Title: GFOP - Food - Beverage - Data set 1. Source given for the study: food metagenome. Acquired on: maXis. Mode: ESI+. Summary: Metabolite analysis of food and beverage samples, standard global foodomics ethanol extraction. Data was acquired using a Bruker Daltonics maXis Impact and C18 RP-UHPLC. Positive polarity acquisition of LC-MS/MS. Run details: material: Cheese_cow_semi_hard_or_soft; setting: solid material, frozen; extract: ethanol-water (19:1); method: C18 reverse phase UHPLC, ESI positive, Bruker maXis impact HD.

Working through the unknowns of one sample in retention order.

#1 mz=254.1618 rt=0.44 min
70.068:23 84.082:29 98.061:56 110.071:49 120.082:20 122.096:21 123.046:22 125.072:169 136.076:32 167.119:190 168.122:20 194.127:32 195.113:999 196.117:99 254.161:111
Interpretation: [M+H]+ of C11H19N5O2; a weak lead is Verpacamide A, NC(N)=NCCCC1NC(=O)C2CCCN2C1=O or something close to it.
Peaks:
254.161 = C11H20N5O2+ (precursor)
195.113 = C10H15N2O2+ loss of CH5N3
167.119 = C9H15N2O+ loss of C2H5N3O
125.072 = C6H9N2O+
110.071 = C5H8N3+
98.061 = C5H8NO+
Structure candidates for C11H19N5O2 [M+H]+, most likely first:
Verpacamide A, NC(N)=NCCCC1NC(=O)C2CCCN2C1=O, p=68%
other, p=32%

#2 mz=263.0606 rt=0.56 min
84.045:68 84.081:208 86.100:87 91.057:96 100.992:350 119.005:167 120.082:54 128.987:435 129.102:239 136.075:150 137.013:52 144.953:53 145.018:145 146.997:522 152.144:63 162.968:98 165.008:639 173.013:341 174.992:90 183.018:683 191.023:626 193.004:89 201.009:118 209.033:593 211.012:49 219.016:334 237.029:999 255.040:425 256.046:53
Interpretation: Low-mass fragments fit 84.045 C4H6NO+. Formula: undetermined. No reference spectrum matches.

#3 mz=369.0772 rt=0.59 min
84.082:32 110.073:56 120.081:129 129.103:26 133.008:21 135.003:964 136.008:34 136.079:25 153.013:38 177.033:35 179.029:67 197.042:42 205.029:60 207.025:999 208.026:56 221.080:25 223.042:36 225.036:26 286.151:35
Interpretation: Precursor loses C6H10O5 to 207.025. Low-mass fragments fit 120.081 C8H10N+. Formula: undetermined. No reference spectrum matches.

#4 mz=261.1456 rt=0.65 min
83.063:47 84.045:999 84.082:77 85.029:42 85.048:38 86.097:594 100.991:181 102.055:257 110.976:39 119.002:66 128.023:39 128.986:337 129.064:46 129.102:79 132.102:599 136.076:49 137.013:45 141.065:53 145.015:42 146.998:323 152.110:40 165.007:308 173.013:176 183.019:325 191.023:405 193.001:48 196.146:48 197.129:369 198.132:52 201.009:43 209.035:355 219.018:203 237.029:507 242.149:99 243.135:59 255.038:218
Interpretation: Best ion formula, uncertain: C11H21N2O5+. Some main peaks are unassigned, so the spectrum may be mixed.

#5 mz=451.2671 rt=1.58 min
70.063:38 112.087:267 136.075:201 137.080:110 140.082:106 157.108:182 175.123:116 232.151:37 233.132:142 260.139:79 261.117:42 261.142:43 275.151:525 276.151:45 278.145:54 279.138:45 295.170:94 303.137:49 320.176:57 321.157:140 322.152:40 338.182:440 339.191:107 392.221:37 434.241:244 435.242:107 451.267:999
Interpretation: [M+H]+ of C21H34N6O5; a weak lead is Arg-Tyr-Ile, CCC(C)C(NC(=O)C(Cc1ccc(O)cc1)NC(=O)C(N)CCCN=C(N)N)C(=O)O or something close to it. Likely class: Polypeptides.
Peaks:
451.267 = C21H35N6O5+ (precursor)
434.241 = C21H32N5O5+ loss of NH3
339.191 = C17H27N2O5+
338.182 = C15H24N5O4+
321.157 = C15H21N4O4+
320.176 = C20H22N3O+
278.145 = C9H20N5O5+
275.151 = C14H19N4O2+
260.139 = C14H18N3O2+
175.123 = C11H15N2+
157.108 = C6H13N4O+
140.082 = C6H10N3O+
136.075 = C8H10NO+
112.087 = C5H10N3+

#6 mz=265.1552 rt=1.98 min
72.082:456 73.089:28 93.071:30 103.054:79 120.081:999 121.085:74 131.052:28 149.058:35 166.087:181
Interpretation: C14H21N2O3+; most likely C14H20N2O3 as [M+H]+. No structure assigned.
Peaks:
166.087 = C9H12NO2+ loss of C5H9NO
120.081 = C8H10N+
103.054 = C8H7+
Structure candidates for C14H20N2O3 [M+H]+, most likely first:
Valylphenylalanine, CC(C)C(N)C(=O)NC(Cc1ccccc1)C(=O)O, p=10%
other, p=90%

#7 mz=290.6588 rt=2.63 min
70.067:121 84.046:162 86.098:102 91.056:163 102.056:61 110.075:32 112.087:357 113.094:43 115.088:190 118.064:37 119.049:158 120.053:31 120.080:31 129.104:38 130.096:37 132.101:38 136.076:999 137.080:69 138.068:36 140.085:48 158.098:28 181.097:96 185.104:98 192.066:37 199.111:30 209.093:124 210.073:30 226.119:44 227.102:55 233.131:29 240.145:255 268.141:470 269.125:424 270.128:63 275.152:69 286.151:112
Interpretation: Formula: undetermined. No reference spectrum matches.

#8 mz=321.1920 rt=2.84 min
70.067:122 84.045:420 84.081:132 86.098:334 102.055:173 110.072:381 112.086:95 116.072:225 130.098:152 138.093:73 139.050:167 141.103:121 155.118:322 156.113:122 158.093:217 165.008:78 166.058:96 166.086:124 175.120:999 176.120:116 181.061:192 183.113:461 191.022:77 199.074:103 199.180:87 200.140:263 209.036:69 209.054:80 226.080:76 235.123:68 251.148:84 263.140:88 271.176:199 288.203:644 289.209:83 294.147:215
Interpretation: C16H25N4O3+; most likely C16H24N4O3 as [M+H]+. No structure assigned. This scan alone may not settle the call.
Peaks:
271.176 = C12H23N4O3+ loss of C4H2
263.140 = C14H19N2O3+ loss of C2H6N2
200.140 = C9H18N3O2+
199.074 = C13H11O2+
183.113 = C9H15N2O2+
181.061 = C8H9N2O3+
176.120 = C12H16O+•
175.120 = C6H15N4O2+
166.086 = C9H12NO2+
158.093 = C6H12N3O2+
156.113 = C7H14N3O+
155.118 = C8H15N2O+
141.103 = C7H13N2O+
139.050 = C6H7N2O2+
130.098 = C5H12N3O+
112.086 = C5H10N3+
110.072 = C5H8N3+
102.055 = C4H8NO2+
84.081 = C5H10N+
84.045 = C4H6NO+
Structure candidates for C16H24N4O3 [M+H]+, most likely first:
CN=C(N)NCCCCNC(=O)C=Cc1ccc(O)c(OC)c1 (in silico), p=18%
other, p=82%

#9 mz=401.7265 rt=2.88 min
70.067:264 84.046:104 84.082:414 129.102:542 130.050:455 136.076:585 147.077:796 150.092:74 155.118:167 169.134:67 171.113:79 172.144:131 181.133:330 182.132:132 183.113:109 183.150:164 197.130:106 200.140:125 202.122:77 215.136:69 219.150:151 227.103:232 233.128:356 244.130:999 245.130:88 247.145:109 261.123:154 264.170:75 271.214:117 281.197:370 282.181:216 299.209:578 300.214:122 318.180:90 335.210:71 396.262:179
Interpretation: Low-mass fragments fit 169.134 C9H17N2O+, 155.118 C8H15N2O+, 150.092 C9H12NO+, 136.076 C8H10NO+, 130.050 C5H8NO3+. Possible markers: 136.076 (tyrosine immonium). Formula: undetermined. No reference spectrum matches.

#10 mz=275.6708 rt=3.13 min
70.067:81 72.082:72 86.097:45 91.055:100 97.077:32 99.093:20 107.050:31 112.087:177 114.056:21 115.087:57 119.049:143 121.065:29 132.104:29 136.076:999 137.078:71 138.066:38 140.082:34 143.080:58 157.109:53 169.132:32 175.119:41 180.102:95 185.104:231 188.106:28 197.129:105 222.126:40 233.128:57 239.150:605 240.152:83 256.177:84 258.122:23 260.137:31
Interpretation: Formula: undetermined. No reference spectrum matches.

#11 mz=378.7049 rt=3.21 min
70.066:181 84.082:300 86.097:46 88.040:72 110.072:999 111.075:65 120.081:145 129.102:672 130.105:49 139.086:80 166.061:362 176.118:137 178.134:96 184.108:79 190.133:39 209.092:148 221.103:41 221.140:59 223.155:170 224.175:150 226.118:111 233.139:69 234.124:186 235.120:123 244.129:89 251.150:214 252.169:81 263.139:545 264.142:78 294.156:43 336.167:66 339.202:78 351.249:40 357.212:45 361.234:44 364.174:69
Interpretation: Low-mass fragments fit 120.081 C8H10N+, 88.040 C3H6NO2+, 84.082 C5H10N+. Possible markers: 84.082 (lysine or pipecolate immonium). Formula: undetermined. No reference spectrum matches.

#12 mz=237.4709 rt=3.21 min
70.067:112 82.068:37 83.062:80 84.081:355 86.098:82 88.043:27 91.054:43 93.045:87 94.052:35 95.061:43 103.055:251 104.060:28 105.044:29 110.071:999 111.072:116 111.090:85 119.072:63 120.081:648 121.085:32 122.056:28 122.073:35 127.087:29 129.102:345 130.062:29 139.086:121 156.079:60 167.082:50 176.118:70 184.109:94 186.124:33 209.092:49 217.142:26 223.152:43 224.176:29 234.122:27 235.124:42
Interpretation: Formula: undetermined. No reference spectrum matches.

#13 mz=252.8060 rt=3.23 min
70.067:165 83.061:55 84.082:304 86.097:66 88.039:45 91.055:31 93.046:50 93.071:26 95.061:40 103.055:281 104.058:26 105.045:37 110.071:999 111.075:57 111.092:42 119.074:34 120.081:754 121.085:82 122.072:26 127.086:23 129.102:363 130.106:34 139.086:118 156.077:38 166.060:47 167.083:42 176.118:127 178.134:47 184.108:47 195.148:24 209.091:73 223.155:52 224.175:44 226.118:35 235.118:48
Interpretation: Formula: undetermined. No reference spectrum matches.

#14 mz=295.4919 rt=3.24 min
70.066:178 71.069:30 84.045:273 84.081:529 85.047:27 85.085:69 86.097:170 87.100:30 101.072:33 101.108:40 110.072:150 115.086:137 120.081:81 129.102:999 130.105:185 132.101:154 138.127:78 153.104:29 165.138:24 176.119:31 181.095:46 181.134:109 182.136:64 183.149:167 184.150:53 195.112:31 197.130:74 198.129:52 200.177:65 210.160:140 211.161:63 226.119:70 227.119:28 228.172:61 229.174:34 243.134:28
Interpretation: Low-mass fragments fit 86.097 C5H12N+, 84.081 C5H10N+. Possible markers: 86.097 (leucine or isoleucine immonium), 84.081 (lysine or pipecolate immonium). Formula: undetermined. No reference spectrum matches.

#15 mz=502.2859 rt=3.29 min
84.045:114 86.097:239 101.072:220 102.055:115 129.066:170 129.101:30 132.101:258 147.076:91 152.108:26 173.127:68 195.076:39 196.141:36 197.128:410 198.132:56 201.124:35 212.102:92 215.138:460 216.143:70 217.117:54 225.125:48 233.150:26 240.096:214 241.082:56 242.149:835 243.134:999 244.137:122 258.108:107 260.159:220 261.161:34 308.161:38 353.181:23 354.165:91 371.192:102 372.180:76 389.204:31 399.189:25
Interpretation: Best ion formula, uncertain: C22H40N5O8+. This scan alone may not settle the call.
Peaks:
371.192 = C16H27N4O6+
354.165 = C16H24N3O6+
260.159 = C11H22N3O4+
258.108 = C10H16N3O5+
243.134 = C11H19N2O4+
242.149 = C11H20N3O3+
241.082 = C10H13N2O5+
217.117 = C9H17N2O4+
212.102 = C9H14N3O3+
197.128 = C10H17N2O2+
147.076 = C5H11N2O3+
132.101 = C6H14NO2+
129.066 = C5H9N2O2+
102.055 = C4H8NO2+
101.072 = C4H9N2O+
86.097 = C5H12N+
